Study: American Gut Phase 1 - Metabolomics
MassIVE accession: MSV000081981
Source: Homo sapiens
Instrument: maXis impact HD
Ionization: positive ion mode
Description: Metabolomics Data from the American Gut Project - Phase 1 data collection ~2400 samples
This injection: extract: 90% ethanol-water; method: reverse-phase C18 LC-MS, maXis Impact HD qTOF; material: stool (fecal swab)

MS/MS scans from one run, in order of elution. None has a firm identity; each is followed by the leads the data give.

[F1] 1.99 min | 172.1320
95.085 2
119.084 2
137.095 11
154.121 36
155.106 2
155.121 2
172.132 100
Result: The ion is C9H18NO2+. A better scan would help confirm this.

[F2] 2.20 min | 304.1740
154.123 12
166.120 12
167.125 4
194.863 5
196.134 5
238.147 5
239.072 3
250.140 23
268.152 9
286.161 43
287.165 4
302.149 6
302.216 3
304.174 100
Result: Best ion formula, uncertain: C14H26NO6+. A better scan would help confirm this.

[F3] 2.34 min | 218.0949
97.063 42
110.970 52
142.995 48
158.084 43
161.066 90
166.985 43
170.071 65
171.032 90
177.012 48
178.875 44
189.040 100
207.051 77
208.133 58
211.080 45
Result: No formula scored well. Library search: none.

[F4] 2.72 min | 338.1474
127.053 3
131.070 4 C6H11O3+
147.063 8
219.090 5 C15H11N2+ loss of C4H9NO3
221.106 6 C15H13N2+ loss of C4H7NO3
248.094 3
257.266 3
265.096 34 C16H13N2O2+ from *Cc1c(-c2ccc(C(=O)O)cc2)nc2ccc(C)cn12
266.102 24
267.107 3
275.130 3
293.091 7 C17H13N2O3+ loss of C2H7N
294.093 5
338.149 100 precursor
Result: Likely Zolpidem carboxylic acid, Cc1ccc2nc(-c3ccc(C(=O)O)cc3)c(CC(=O)N(C)C)n2c1 (C19H19N3O3, [M+H]+). Class: Azoles. A better scan would help confirm this. (p = 0.80).
Ranked candidates for C19H19N3O3 [M+H]+: Zolpidem carboxylic acid, Cc1ccc2nc(-c3ccc(C(=O)O)cc3)c(CC(=O)N(C)C)n2c1 (0.80); Cc1ccc(-c2nc3ccc(C(=O)O)cn3c2CC(=O)N(C)C)cc1 (0.08); something else (0.12)

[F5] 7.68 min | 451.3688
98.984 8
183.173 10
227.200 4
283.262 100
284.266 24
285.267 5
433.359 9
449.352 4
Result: Ranked ion formulas (unconfirmed): C28H52O2P+ (score 0.17, explains 50%). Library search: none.

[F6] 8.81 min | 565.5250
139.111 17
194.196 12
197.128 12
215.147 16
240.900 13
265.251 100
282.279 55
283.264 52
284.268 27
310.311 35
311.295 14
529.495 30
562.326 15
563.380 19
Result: Possibly a dimer of the ion at 283.264. No formula scored well. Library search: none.
